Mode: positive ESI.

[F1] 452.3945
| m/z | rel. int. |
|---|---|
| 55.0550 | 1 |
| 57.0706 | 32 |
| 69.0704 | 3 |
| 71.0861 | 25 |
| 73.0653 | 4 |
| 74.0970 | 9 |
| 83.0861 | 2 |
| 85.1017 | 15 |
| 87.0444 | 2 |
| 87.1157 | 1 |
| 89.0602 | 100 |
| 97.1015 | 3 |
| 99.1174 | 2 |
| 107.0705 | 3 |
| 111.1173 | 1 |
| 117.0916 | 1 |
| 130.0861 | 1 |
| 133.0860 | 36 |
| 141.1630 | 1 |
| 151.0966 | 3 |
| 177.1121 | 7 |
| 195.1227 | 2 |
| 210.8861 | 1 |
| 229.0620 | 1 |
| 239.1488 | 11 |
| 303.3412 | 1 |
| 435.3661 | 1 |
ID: [M+NH4]+ of C24H50O6; a weak lead is CCCCCCCCCCCCCCOCCOCCOCCOCCOCCO or something close to it. Class: Organooxygen compounds. Confidence 0.54. RT = 657 s.
Candidates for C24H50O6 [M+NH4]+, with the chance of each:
CCCCCCCCCCCCCCOCCOCCOCCOCCOCCO 54%
not listed 46%

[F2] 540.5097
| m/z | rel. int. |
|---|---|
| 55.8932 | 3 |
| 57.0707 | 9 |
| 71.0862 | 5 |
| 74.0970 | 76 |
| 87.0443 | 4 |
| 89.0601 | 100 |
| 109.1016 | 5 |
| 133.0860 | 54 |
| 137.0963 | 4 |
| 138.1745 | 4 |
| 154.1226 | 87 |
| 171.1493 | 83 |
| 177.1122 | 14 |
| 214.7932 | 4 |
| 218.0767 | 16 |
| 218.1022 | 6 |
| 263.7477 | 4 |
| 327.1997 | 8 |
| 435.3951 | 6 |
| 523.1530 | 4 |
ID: By mass alone: 171.1493 C9H19N2O+, 133.0860 C6H13O3+, 89.0601 C4H9O2+, 74.0970 C4H12N+, 71.0862 C5H11+. Possible markers: 133.0860 (polyethylene glycol unit), 89.0601 (polyethylene glycol unit). Formula: undetermined. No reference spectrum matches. RT = 658 s

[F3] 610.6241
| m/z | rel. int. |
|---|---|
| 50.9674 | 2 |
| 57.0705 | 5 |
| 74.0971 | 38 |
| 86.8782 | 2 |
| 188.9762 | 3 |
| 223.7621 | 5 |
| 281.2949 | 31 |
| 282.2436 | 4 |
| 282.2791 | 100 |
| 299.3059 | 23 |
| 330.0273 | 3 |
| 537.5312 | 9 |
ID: By mass alone: 74.0971 C4H12N+, 57.0705 C4H9+. Formula: undetermined. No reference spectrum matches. RT = 659 s

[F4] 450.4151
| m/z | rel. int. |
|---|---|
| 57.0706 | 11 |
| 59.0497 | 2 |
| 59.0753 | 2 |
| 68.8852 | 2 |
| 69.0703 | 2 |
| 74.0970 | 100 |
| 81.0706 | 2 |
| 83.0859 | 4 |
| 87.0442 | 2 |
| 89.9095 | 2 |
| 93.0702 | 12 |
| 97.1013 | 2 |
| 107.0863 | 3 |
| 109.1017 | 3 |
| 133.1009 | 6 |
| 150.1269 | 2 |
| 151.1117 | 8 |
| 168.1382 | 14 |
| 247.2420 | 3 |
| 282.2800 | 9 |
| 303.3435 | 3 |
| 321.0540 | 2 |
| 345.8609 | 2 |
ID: By mass alone: 93.0702 C7H9+, 74.0970 C4H12N+. Formula: undetermined. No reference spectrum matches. RT = 660 s

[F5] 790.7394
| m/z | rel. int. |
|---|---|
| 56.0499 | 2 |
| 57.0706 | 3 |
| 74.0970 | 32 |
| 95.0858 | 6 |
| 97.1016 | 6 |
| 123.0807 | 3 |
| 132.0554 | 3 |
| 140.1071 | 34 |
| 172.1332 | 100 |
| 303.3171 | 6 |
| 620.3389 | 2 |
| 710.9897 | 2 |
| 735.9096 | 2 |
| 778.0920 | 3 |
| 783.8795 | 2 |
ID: By mass alone: 140.1071 C8H14NO+, 97.1016 C7H13+, 95.0858 C7H11+, 74.0970 C4H12N+. Formula: undetermined. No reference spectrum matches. RT = 661 s

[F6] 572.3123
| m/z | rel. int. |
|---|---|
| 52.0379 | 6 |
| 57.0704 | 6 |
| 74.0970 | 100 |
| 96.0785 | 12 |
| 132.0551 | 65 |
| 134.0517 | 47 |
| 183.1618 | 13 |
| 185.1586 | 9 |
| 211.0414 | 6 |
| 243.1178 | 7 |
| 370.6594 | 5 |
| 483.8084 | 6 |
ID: By mass alone: 74.0970 C4H12N+, 57.0704 C4H9+. Formula: undetermined. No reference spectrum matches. RT = 662 s

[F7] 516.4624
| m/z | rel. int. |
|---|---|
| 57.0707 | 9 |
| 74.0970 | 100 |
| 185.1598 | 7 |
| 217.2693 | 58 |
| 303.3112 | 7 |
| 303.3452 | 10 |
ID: Ion formula probably C30H62NO5+. This scan alone may not settle the call. Confidence 0.82. RT = 666 s

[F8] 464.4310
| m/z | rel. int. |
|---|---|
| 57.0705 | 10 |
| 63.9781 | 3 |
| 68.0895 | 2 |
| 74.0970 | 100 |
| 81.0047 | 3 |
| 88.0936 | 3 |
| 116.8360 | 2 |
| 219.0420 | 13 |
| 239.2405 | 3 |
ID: By mass alone: 74.0970 C4H12N+, 57.0705 C4H9+. Formula: undetermined. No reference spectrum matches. RT = 669 s

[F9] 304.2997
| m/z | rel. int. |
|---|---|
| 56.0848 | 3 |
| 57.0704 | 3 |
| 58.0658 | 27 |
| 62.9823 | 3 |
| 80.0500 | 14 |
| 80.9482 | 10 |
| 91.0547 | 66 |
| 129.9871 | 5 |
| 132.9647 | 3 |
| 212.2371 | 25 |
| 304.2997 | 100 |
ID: [M]+ of C21H38N; a weak lead is Benzododecinium, CCCCCCCCCCCC[N+](C)(C)Cc1ccccc1 or something close to it. Confidence 0.70. RT = 678 s.
Candidates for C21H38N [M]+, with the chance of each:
Benzododecinium, CCCCCCCCCCCC[N+](C)(C)Cc1ccccc1 70%
Cetylpyridinium, CCCCCCCCCCCCCCCC[n+]1ccccc1 6%
not listed 24%

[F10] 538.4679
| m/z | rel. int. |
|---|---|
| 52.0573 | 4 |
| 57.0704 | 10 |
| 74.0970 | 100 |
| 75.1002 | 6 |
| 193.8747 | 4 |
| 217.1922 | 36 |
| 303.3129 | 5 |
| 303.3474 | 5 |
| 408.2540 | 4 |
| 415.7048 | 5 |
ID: Ion formula probably C29H64NO7+. This scan alone may not settle the call. Confidence 0.79. RT = 679 s

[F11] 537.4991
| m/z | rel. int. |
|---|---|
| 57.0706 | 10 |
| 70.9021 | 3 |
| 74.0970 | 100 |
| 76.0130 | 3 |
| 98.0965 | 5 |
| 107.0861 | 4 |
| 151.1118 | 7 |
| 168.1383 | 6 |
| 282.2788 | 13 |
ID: By mass alone: 151.1118 C10H15O+, 74.0970 C4H12N+. Candidate ion formulas, none certain: C33H65N2O3+ (57% of fragment height). If right, neutral C33H64N2O3, [M+H]+. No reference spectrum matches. RT = 679 s

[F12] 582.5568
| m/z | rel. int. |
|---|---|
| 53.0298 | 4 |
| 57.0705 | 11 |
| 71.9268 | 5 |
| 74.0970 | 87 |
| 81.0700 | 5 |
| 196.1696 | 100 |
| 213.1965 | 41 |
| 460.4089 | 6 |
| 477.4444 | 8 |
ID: By mass alone: 74.0970 C4H12N+, 57.0705 C4H9+. Formula: undetermined. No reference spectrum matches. RT = 682 s

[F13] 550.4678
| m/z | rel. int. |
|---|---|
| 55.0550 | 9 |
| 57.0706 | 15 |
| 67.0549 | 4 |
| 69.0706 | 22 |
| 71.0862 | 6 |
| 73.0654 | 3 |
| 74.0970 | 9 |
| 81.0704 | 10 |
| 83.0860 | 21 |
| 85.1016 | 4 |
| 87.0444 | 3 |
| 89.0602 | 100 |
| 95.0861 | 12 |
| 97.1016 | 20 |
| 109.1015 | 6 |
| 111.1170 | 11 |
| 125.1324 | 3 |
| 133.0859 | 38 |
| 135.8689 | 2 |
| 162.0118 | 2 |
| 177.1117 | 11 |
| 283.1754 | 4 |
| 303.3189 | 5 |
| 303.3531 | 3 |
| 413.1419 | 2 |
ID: [M+NH4]+ of C30H60O7; a weak lead is CCCCCCCCC=CCCCCCCCCOCCOCCOCCOCCOCCOCCO or something close to it. Class: Organooxygen compounds. Confidence 0.63. RT = 685 s.
Candidates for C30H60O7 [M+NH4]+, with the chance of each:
CCCCCCCCC=CCCCCCCCCOCCOCCOCCOCCOCCOCCO 63%
not listed 37%

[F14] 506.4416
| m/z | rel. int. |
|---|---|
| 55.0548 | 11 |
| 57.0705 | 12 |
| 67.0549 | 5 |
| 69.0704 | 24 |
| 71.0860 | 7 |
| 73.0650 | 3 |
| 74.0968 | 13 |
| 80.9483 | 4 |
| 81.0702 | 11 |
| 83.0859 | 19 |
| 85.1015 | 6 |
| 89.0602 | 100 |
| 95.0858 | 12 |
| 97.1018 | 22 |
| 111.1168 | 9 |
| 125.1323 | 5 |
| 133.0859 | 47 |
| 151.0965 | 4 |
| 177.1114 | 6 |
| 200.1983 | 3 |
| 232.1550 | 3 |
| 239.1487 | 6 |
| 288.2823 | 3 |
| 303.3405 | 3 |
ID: [M+NH4]+ of C28H56O6; a weak lead is CCCCCCCCC=CCCCCCCCCOCCOCCOCCOCCOCCO or something close to it. Class: Organooxygen compounds. Confidence 0.60. RT = 686 s.
Candidates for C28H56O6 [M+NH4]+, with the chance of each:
CCCCCCCCC=CCCCCCCCCOCCOCCOCCOCCOCCO 60%
not listed 40%

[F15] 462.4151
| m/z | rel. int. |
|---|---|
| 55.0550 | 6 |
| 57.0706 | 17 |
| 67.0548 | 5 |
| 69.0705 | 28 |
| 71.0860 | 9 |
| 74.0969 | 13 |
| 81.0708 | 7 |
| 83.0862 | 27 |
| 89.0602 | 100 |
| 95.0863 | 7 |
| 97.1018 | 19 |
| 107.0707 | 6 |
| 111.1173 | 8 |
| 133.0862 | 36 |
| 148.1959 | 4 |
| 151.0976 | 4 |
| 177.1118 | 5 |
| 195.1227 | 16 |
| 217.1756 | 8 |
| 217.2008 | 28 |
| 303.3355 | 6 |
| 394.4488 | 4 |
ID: [M+NH4]+ of C26H52O5; a weak lead is 2-[2-[2-(2-octadec-9-enoxyethoxy)ethoxy]ethoxy]ethanol, CCCCCCCCC=CCCCCCCCCOCCOCCOCCOCCO or something close to it. Class: Organooxygen compounds. Confidence 0.62. RT = 686 s.
Candidates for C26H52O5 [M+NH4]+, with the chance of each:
2-[2-[2-(2-octadec-9-enoxyethoxy)ethoxy]ethoxy]ethanol, CCCCCCCCC=CCCCCCCCCOCCOCCOCCOCCO 62%
not listed 38%

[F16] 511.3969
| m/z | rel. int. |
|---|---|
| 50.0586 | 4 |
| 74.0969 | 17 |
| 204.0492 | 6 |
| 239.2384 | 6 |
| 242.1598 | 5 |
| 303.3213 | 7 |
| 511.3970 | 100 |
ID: Composition C28H56NaO6+; not identified further. This ion alone may not settle the call. RT = 686 s

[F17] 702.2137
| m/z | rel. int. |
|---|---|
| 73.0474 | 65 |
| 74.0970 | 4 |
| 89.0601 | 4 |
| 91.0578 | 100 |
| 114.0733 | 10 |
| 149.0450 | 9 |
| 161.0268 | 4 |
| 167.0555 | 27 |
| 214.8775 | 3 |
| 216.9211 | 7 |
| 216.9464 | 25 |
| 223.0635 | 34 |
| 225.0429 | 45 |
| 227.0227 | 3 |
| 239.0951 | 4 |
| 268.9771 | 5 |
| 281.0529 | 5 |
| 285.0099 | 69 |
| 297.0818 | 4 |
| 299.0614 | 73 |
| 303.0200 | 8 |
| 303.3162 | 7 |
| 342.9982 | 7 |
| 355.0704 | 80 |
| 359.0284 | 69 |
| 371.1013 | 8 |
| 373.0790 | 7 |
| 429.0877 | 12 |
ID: Reads as siloxane background ion. Confidence 0.95. RT = 689 s

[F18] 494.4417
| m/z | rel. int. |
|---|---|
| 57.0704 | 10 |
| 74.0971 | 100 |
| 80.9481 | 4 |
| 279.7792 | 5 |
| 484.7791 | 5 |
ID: Ion formula probably C27H60NO6+. This ion alone may not settle the call. Confidence 0.69. RT = 690 s

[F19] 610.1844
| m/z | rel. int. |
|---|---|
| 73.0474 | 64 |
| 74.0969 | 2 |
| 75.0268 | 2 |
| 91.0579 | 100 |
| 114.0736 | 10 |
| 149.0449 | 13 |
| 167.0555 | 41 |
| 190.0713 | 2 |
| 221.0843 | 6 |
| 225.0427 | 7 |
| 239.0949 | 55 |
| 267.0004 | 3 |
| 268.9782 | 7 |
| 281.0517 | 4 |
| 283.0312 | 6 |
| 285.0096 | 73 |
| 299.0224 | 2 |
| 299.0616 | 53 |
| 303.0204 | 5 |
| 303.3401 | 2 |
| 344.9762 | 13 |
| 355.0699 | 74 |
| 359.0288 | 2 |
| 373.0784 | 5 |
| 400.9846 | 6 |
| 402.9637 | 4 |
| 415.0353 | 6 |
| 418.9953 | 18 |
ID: Reads as siloxane background ion. Confidence 0.95. RT = 691 s

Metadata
Source given for the study: environmental samples
MS platform: Q Exactive
Preparation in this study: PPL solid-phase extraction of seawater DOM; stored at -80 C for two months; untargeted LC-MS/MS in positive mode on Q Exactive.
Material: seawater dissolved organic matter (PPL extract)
Setting: CTD cast seawater
Method: LC-MS/MS positive mode, Q Exactive
Title: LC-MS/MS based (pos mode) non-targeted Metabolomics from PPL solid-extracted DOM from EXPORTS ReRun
